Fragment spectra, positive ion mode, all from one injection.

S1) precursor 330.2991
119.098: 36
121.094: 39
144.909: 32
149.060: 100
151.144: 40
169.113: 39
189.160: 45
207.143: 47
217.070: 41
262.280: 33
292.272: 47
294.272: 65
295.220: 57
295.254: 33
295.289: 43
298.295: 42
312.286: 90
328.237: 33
Tentative composition C19H40NO3+. Some main peaks are unassigned, so the spectrum may be mixed. Retention time: 5.2 min.

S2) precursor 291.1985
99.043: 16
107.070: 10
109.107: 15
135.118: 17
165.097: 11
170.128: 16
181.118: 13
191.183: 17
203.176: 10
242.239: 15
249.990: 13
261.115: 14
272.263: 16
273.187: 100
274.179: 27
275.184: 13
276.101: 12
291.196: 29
Precursor loses H2O to 273.187. Small ions: 135.118 C10H15+, 107.070 C4H11O3+. Tentative formulas, best first: C15H31O3S+, score 0.28. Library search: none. Retention time: 4.9 min.

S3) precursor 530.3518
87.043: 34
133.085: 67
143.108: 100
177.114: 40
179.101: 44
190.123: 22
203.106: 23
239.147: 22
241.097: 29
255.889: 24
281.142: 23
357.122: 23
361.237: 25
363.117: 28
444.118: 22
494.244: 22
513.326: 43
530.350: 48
Tentative composition C28H52NO6S+. The call may need more than this one scan. Some main peaks are unassigned, so the spectrum may be mixed. Retention time: 4.4 min.

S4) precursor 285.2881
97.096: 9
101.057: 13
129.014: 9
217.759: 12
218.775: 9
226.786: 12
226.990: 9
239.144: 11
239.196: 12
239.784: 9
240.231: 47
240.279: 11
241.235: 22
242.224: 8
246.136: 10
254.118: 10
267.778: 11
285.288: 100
The ion is C17H37N2O+. A better scan would help confirm this. Retention time: 4.8 min.

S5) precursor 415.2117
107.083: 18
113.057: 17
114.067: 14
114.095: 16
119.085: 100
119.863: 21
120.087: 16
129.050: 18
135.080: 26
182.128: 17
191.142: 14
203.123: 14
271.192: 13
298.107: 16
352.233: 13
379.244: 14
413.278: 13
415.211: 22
The ion is C24H31O6+. A better scan would help confirm this. Some main peaks are unassigned, so the spectrum may be mixed. Retention time: 5.4 min.

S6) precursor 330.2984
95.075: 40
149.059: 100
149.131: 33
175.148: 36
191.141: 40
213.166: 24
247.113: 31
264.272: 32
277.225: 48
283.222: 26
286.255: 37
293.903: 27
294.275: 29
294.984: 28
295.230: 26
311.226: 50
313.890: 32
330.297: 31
Tentative composition C19H40NO3+. A better scan would help confirm this. Some main peaks are unassigned, so the spectrum may be mixed. Retention time: 5.2 min.

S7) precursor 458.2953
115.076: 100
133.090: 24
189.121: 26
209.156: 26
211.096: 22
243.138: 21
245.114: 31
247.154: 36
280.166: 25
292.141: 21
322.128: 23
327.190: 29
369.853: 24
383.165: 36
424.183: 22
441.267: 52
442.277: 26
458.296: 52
Precursor loses NH3 to 441.267. Small ions: 115.076 C6H11O2+. No confident formula. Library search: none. Retention time: 3.6 min.

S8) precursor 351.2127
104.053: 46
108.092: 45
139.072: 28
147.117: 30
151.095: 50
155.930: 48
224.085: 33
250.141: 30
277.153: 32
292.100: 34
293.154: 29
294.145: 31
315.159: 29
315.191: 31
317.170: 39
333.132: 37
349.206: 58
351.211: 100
Precursor loses 2 H2O to 315.191. Small ions: 147.117 C11H15+. No confident formula. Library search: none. Retention time: 3.6 min.

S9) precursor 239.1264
107.084: 19 <C8H11+>
125.035: 20
149.083: 9
163.075: 100 <C10H11O2+ (C3H8O2 lost)>
164.072: 19
181.041: 20
187.147: 23
205.108: 14
C13H19O4+; most likely C13H18O4 as [M+H]+. No structure assigned. Likely class: Benzene and substituted derivatives. A better scan would help confirm this. Estimated probability 0.92. Retention time: 4.2 min.
Ranked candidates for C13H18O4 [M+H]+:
  1-(2-hydroxypropoxy)propan-2-yl benzoate, CC(O)COCC(C)OC(=O)c1ccccc1: 17%
  1-(1-hydroxypropan-2-yloxy)propan-2-yl benzoate, CC(CO)OCC(C)OC(=O)c1ccccc1: 8%
  2-(2-hydroxypropoxy)propyl benzoate, CC(O)COC(C)COC(=O)c1ccccc1: 8%
  3-(3-hydroxypropoxy)propyl benzoate, O=C(OCCCOCCCO)c1ccccc1: 5%
  2-(1-hydroxypropan-2-yloxy)propyl benzoate, CC(CO)OC(C)COC(=O)c1ccccc1: 4%
  none of these: 58%

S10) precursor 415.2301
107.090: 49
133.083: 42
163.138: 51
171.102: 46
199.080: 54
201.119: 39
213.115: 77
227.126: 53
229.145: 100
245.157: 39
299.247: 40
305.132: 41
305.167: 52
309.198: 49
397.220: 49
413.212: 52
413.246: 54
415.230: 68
Tentative composition C21H35O8+. Possibly formed in the source. Some main peaks are unassigned, so the spectrum may be mixed. Retention time: 4.4 min.

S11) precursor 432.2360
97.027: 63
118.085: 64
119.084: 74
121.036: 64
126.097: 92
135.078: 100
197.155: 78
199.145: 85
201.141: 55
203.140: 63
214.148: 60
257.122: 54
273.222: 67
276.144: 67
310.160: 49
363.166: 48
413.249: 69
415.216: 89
The ion is C24H34NO6+. A better scan would help confirm this. Some main peaks are unassigned, so the spectrum may be mixed. Retention time: 5.4 min.

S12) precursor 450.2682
83.085: 7 <C6H11+>
96.051: 7
133.082: 9
171.100: 15
189.114: 16
199.119: 7
227.126: 69 <C12H19O4+>
228.131: 15
245.137: 79 <C12H21O5+>
246.139: 12
247.138: 12
311.180: 7
397.218: 26 <C21H33O7+ (2 H2O + NH3 lost)>
398.223: 7
415.230: 100 <C21H35O8+ (H2O + NH3 lost)>
416.234: 31
417.239: 12
433.264: 9
Tentative composition C21H40NO9+. Retention time: 4.4 min.

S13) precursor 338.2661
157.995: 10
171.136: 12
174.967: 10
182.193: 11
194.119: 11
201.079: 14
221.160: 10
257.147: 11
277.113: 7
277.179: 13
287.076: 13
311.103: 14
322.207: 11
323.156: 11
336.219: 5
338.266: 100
Tentative composition C18H37NNaO3+. This ion alone may not settle the call. Retention time: 5.0 min.

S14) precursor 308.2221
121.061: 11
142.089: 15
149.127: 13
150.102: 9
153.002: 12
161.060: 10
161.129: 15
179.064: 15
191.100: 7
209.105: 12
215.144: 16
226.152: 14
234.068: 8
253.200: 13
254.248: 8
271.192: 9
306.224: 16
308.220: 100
Tentative composition C18H30NO3+. A better scan would help confirm this. Retention time: 4.8 min.

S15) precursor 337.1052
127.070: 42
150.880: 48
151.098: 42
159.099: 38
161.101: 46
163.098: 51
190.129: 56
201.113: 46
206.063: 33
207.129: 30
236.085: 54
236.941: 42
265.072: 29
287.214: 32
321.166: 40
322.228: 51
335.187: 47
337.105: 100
Tentative composition C18H18NaO5+. This ion alone may not settle the call. Some main peaks are unassigned, so the spectrum may be mixed. Retention time: 3.6 min.

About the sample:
Organism or sample type: Homo sapiens
Acquired on: maXis
Clinical group: healthy
Method: C18 positive ESI, maXis Q-TOF
Treatment: no beauty products
Time: week 1.5
Material: skin swab, Face
Study: BP-Microbiome Skin samples 12 volunteers
